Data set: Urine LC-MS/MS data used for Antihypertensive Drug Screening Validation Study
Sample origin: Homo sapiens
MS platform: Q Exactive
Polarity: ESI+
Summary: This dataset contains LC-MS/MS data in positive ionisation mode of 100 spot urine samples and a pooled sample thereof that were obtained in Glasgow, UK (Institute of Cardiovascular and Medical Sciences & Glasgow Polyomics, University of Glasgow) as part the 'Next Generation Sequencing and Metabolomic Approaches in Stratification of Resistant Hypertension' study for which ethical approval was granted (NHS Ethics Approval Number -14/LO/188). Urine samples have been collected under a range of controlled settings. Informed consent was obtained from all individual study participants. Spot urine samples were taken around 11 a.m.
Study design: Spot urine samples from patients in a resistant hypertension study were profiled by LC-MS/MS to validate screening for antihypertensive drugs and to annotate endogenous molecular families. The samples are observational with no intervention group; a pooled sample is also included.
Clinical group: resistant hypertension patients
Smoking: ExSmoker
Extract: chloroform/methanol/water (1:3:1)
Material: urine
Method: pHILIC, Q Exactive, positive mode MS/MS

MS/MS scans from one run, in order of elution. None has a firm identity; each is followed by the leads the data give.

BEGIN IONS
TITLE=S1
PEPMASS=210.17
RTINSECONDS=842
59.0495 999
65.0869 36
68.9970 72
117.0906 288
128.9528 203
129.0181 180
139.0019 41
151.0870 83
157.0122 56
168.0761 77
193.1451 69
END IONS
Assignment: Unassigned.

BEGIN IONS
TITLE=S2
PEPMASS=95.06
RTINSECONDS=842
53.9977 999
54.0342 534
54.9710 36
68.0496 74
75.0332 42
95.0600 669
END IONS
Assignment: By mass alone: 68.0496 C4H6N+, 54.0342 C3H4N+.

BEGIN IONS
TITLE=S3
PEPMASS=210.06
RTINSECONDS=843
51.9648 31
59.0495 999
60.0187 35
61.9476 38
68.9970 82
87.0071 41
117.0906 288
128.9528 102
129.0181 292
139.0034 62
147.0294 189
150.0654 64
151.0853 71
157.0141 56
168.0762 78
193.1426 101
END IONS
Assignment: By mass alone: 59.0495 C3H7O+.

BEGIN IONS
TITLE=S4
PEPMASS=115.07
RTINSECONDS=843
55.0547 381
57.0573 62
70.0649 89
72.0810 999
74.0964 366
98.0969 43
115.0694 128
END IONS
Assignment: No confident match or formula.

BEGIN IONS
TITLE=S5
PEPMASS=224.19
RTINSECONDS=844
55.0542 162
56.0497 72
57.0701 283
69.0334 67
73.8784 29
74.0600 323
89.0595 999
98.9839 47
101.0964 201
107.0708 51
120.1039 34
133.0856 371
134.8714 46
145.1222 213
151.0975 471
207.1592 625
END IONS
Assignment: No annotation.

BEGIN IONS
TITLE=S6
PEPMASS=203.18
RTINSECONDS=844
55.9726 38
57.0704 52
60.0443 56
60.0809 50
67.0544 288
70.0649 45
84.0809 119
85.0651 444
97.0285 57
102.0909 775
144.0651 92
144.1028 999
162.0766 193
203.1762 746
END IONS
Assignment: Possibly a dimer of the ion at 102.0909. By mass alone: 67.0544 C5H7+.

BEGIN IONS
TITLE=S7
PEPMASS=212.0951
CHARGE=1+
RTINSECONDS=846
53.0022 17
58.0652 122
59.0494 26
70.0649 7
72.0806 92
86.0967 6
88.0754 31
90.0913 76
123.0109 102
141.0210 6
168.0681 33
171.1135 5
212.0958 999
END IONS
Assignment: By mass alone: 90.0913 C4H12NO+, 88.0754 C4H10NO+, 72.0806 C4H10N+, 70.0649 C4H8N+, 59.0494 C3H7O+, 58.0652 C3H8N+.

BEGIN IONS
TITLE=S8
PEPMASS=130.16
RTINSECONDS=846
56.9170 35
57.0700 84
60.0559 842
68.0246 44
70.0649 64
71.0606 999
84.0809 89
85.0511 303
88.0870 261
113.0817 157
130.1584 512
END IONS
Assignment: By mass alone: 57.0700 C4H9+.
